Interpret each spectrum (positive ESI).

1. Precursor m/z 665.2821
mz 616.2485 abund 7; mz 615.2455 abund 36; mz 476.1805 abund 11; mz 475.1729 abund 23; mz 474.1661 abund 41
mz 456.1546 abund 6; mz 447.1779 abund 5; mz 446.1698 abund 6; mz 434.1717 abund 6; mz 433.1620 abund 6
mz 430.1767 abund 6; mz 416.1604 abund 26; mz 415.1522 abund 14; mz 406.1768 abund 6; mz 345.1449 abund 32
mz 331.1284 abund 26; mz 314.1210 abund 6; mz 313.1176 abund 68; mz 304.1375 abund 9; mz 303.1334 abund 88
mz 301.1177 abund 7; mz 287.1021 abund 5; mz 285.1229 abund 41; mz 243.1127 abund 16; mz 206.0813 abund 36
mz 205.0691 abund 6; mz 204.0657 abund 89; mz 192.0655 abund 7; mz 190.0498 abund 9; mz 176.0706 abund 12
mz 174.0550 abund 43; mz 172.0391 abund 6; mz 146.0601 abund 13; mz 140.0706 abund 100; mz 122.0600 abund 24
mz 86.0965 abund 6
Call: Best ion formula, uncertain: C34H41N4O10+. Confidence 0.56. Eluted at 204 s.
Peaks:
- 86.0965: C5H12N+
- 122.0600: C7H8NO+
- 140.0706: C7H10NO2+
- 146.0601: C9H8NO+
- 172.0391: C10H6NO2+
- 174.0550: C10H8NO2+
- 176.0706: C10H10NO2+
- 190.0498: C10H8NO3+
- 192.0655: C10H10NO3+
- 204.0657: C11H10NO3+
- 206.0813: C11H12NO3+
- 243.1127: C14H15N2O2+
- 285.1229: C16H17N2O3+
- 287.1021: C15H15N2O4+
- 301.1177: C16H17N2O4+
- 303.1334: C16H19N2O4+
- 313.1176: C17H17N2O4+
- 331.1284: C17H19N2O5+
- 345.1449: C18H21N2O5+
- 406.1768: C23H24N3O4+
- 416.1604: C24H22N3O4+
- 430.1767: C25H24N3O4+
- 433.1620: C21H25N2O8+
- 434.1717: C24H24N3O5+
- 446.1698: C25H24N3O5+
- 447.1779: C22H27N2O8+
- 456.1546: C26H22N3O5+
- 474.1661: C26H24N3O6+
- 476.1805: C26H26N3O6+
- 615.2455: C33H35N4O8+

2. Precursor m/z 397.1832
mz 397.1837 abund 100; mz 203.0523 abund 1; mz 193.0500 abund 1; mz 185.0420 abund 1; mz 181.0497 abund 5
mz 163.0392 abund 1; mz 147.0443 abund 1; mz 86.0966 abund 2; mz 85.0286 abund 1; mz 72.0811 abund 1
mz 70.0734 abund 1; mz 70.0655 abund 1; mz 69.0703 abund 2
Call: Best ion formula, uncertain: C19H26N4NaO4+. A better scan would help confirm this. Confidence 0.63. Eluted at 200 s.
Peaks:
- 69.0703: C5H9+
- 70.0655: C4H8N+
- 72.0811: C4H10N+
- 85.0286: C4H5O2+
- 86.0966: C5H12N+
- 147.0443: C9H7O2+
- 163.0392: C9H7O3+
- 181.0497: C9H9O4+
- 397.1837: C19H26N4NaO4+ (precursor)

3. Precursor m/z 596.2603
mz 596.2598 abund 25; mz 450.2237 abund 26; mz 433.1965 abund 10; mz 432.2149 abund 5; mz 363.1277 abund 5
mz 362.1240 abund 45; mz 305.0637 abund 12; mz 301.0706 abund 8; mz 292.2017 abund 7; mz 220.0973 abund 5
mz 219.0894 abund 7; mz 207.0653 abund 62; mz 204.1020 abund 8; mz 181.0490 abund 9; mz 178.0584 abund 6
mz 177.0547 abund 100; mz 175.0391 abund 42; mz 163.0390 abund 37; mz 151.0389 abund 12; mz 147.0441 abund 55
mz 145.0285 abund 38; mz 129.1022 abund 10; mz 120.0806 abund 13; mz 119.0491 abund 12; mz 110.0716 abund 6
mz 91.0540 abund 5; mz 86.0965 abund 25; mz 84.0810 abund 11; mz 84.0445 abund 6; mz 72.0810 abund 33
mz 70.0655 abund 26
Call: Low-mass fragments fit 120.0806 C8H10N+, 86.0965 C5H12N+, 84.0810 C5H10N+, 84.0445 C4H6NO+, 72.0810 C4H10N+, 70.0655 C4H8N+. Possible markers: 86.0965 (leucine or isoleucine immonium), 70.0655 (proline immonium). Eluted at 195 s.

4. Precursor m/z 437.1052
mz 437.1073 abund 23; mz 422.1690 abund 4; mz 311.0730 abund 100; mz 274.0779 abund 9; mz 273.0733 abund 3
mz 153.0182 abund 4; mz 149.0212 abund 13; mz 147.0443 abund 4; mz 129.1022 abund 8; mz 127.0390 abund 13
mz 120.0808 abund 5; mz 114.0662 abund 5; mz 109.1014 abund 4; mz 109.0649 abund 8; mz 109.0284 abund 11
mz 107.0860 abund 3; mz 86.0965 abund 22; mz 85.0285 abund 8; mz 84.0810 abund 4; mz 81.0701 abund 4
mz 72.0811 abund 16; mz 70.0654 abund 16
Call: Low-mass fragments fit 109.0649 C7H9O+, 86.0965 C5H12N+, 85.0285 C4H5O2+, 72.0811 C4H10N+, 70.0654 C4H8N+. Possible markers: 86.0965 (leucine or isoleucine immonium), 70.0654 (proline immonium). Eluted at 193 s.

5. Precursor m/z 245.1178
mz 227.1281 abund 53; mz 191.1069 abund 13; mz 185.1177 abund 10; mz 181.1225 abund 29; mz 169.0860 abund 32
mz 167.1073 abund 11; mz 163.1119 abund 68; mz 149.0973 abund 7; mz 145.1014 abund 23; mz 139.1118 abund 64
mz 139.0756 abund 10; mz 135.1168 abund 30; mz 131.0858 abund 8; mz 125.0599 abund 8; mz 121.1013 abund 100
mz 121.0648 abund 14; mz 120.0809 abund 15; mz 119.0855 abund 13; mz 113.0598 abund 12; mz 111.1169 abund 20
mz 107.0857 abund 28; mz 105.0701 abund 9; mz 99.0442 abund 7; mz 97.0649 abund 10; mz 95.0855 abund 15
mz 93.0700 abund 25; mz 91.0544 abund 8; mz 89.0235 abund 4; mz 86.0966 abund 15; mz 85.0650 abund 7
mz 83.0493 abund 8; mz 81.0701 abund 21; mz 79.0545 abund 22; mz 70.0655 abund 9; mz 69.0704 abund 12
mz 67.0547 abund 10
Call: Low-mass fragments fit 163.1119 C11H15O+, 145.1014 C11H13+, 139.1118 C9H15O+, 135.1168 C10H15+, 131.0858 C10H11+, 125.0599 C7H9O2+, 121.1013 C9H13+, 120.0809 C8H10N+, 119.0855 C9H11+, 113.0598 C6H9O2+, 107.0857 C8H11+, 105.0701 C8H9+, 99.0442 C5H7O2+, 97.0649 C6H9O+, 95.0855 C7H11+, 93.0700 C7H9+, 91.0544 C7H7+, 86.0966 C5H12N+, 85.0650 C5H9O+, 83.0493 C5H7O+, 81.0701 C6H9+, 79.0545 C6H7+, 70.0655 C4H8N+, 69.0704 C5H9+, 67.0547 C5H7+. Eluted at 199 s.

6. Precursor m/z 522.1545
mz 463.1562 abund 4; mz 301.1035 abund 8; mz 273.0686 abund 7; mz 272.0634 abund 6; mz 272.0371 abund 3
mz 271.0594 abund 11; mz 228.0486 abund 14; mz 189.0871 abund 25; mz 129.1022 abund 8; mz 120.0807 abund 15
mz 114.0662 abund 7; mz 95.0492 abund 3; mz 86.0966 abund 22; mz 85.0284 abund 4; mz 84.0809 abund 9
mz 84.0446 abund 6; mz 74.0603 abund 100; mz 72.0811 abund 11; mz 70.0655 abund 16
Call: Tentative formulas, best first: C23H28N3O9S+ (score 0.09, explains 100%). Low-mass fragments fit 120.0807 C8H10N+, 114.0662 C4H8N3O+, 86.0966 C5H12N+, 84.0809 C5H10N+, 84.0446 C4H6NO+, 74.0603 C3H8NO+, 72.0811 C4H10N+, 70.0655 C4H8N+. Possible markers: 120.0807 (phenylalanine immonium), 86.0966 (leucine or isoleucine immonium), 70.0655 (proline immonium). Eluted at 197 s.

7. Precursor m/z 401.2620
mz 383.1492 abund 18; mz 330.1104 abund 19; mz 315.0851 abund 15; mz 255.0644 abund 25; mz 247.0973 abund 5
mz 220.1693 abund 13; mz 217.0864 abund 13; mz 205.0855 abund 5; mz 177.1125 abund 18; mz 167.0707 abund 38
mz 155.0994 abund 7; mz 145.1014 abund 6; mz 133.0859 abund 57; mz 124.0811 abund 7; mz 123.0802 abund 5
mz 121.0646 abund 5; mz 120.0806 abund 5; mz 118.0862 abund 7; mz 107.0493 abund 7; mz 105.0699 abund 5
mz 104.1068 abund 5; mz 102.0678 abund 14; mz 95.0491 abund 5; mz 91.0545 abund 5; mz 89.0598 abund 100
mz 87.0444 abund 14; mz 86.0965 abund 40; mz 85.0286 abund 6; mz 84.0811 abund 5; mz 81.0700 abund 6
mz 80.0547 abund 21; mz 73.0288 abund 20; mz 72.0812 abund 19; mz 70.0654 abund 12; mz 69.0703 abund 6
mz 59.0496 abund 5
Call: Low-mass fragments fit 145.1014 C11H13+, 118.0862 C5H12NO2+, 107.0493 C7H7O+, 104.1068 C5H14NO+, 91.0545 C7H7+, 89.0598 C4H9O2+, 87.0444 C4H7O2+, 86.0965 C5H12N+, 85.0286 C4H5O2+, 84.0811 C5H10N+, 81.0700 C6H9+, 73.0288 C3H5O2+, 72.0812 C4H10N+, 70.0654 C4H8N+, 69.0703 C5H9+, 59.0496 C3H7O+. Possible markers: 89.0598 (polyethylene glycol unit), 86.0965 (leucine or isoleucine immonium). Eluted at 200 s.

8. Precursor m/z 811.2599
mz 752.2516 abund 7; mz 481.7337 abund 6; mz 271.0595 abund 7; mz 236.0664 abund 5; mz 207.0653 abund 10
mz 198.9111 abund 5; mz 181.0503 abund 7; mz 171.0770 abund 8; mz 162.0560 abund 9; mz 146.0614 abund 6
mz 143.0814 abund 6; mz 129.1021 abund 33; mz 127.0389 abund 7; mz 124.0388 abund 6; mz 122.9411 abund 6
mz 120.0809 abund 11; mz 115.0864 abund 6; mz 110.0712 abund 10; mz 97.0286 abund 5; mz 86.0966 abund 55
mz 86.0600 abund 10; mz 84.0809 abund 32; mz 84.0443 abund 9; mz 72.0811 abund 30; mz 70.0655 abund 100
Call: Low-mass fragments fit 143.0814 C6H11N2O2+, 120.0809 C8H10N+, 115.0864 C5H11N2O+, 110.0712 C5H8N3+, 97.0286 C5H5O2+, 86.0966 C5H12N+, 86.0600 C4H8NO+, 84.0809 C5H10N+, 84.0443 C4H6NO+, 72.0811 C4H10N+, 70.0655 C4H8N+. Possible markers: 86.0966 (leucine or isoleucine immonium), 84.0809 (lysine or pipecolate immonium), 70.0655 (proline immonium). Eluted at 205 s.

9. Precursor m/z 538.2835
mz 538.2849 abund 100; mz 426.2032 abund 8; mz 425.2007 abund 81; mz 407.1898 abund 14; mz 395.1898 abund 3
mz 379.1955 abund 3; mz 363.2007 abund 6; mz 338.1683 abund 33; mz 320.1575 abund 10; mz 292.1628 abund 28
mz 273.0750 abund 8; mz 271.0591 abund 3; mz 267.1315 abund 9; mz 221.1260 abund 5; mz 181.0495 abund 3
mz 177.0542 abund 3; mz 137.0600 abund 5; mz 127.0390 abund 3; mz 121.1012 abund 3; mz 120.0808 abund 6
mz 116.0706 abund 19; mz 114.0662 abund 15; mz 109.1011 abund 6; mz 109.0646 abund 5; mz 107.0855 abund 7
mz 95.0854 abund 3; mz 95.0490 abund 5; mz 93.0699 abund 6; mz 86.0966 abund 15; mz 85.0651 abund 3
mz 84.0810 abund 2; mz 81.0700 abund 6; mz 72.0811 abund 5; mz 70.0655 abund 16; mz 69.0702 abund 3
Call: Low-mass fragments fit 120.0808 C8H10N+, 116.0706 C5H10NO2+, 114.0662 C4H8N3O+, 109.1011 C8H13+, 107.0855 C8H11+, 93.0699 C7H9+, 86.0966 C5H12N+, 81.0700 C6H9+, 72.0811 C4H10N+, 70.0655 C4H8N+. Possible markers: 86.0966 (leucine or isoleucine immonium), 70.0655 (proline immonium). Eluted at 206 s.

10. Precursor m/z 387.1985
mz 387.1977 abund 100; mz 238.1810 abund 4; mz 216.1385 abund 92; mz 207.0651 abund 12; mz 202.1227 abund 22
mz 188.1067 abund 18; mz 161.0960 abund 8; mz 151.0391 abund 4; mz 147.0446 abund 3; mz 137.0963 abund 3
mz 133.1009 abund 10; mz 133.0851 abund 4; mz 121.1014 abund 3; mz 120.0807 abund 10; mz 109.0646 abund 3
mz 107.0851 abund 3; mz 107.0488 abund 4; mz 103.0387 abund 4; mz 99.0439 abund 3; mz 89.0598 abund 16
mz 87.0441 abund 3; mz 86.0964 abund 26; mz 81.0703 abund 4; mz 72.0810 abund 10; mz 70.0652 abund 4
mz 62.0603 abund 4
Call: Low-mass fragments fit 133.1009 C10H13+, 120.0807 C8H10N+, 89.0598 C4H9O2+, 86.0964 C5H12N+, 72.0810 C4H10N+. Possible markers: 89.0598 (polyethylene glycol unit), 86.0964 (leucine or isoleucine immonium). Eluted at 195 s.

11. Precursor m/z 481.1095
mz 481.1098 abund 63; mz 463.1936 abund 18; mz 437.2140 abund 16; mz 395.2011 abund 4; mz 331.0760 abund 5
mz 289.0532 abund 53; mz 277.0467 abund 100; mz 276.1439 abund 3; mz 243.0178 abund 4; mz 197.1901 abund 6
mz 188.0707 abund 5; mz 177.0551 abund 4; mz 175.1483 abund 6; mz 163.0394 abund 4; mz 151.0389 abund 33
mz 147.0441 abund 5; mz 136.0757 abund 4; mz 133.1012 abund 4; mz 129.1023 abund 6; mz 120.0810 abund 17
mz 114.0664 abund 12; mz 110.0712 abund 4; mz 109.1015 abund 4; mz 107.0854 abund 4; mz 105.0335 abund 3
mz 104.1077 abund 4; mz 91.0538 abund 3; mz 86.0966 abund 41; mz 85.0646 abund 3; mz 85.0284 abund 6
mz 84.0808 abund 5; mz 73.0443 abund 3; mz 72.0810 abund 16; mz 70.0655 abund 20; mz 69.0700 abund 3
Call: Low-mass fragments fit 129.1023 C6H13N2O+, 120.0810 C8H10N+, 86.0966 C5H12N+, 85.0284 C4H5O2+, 84.0808 C5H10N+, 72.0810 C4H10N+, 70.0655 C4H8N+. Possible markers: 120.0810 (phenylalanine immonium), 86.0966 (leucine or isoleucine immonium), 70.0655 (proline immonium). Eluted at 201 s.

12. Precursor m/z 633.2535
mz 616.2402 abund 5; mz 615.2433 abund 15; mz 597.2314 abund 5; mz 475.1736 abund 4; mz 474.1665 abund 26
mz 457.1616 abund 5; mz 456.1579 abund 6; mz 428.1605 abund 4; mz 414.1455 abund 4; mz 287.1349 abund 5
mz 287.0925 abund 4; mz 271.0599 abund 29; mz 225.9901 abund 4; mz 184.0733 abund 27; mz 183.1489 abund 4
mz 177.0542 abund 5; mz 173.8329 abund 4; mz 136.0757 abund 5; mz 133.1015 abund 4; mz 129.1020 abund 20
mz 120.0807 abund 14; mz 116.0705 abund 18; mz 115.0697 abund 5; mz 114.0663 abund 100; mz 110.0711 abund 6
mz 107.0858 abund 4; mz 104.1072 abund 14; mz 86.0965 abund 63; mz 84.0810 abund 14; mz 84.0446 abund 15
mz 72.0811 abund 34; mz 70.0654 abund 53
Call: Precursor loses H2O to 615.2433. Low-mass fragments fit 120.0807 C8H10N+, 116.0705 C5H10NO2+, 110.0711 C5H8N3+, 104.1072 C5H14NO+, 86.0965 C5H12N+, 84.0810 C5H10N+, 84.0446 C4H6NO+, 72.0811 C4H10N+, 70.0654 C4H8N+. Possible markers: 70.0654 (proline immonium). Eluted at 203 s.

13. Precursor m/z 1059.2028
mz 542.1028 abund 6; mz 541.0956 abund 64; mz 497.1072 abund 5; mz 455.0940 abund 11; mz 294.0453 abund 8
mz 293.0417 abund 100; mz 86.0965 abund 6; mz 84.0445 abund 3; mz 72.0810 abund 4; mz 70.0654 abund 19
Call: Low-mass fragments fit 86.0965 C5H12N+, 70.0654 C4H8N+. Possible markers: 70.0654 (proline immonium). Eluted at 205 s.

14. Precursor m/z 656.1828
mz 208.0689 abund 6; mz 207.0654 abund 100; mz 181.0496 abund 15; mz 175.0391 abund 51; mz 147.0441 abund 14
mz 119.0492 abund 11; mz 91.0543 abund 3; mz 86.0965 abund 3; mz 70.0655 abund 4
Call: Likely formula C28H30O17 ([M+NH4]+, ion C28H34NO17+). Confidence 0.76. Eluted at 194 s.
Peaks:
- 119.0492: C8H7O+
- 147.0441: C9H7O2+
- 175.0391: C10H7O3+
- 181.0496: C9H9O4+
- 207.0654: C11H11O4+

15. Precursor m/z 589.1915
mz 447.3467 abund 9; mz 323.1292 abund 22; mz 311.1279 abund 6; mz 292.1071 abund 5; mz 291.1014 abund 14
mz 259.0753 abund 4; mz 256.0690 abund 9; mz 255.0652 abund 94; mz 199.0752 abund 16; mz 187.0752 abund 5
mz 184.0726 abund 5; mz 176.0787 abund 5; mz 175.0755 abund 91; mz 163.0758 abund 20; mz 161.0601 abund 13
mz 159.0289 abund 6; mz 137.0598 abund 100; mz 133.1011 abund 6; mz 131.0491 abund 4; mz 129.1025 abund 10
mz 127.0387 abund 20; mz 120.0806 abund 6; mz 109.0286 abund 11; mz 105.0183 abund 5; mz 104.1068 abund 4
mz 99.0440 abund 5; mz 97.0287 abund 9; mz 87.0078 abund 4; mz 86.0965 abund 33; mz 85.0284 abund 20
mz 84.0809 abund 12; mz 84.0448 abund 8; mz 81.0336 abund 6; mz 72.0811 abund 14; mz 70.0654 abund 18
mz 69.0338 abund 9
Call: Low-mass fragments fit 133.1011 C10H13+, 129.1025 C6H13N2O+, 120.0806 C8H10N+, 109.0286 C6H5O2+, 97.0287 C5H5O2+, 86.0965 C5H12N+, 85.0284 C4H5O2+, 84.0809 C5H10N+, 84.0448 C4H6NO+, 81.0336 C5H5O+, 72.0811 C4H10N+, 70.0654 C4H8N+, 69.0338 C4H5O+. Possible markers: 70.0654 (proline immonium). Eluted at 204 s.

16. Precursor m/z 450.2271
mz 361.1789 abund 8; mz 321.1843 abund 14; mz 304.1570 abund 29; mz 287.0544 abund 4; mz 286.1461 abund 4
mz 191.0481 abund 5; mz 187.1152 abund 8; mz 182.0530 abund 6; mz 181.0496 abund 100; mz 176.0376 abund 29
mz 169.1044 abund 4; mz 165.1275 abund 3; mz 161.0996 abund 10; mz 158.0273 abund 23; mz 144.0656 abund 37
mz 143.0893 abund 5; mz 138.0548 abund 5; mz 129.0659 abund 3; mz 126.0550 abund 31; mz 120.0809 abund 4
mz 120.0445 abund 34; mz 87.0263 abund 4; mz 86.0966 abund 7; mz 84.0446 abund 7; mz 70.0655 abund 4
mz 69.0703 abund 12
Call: Tentative formulas, best first: C19H36N3O7S+ (score 0.10, explains 100%). Precursor loses C5H7NO3 to 321.1843. Low-mass fragments fit 144.0656 C6H10NO3+, 86.0966 C5H12N+, 84.0446 C4H6NO+, 69.0703 C5H9+. Eluted at 197 s.
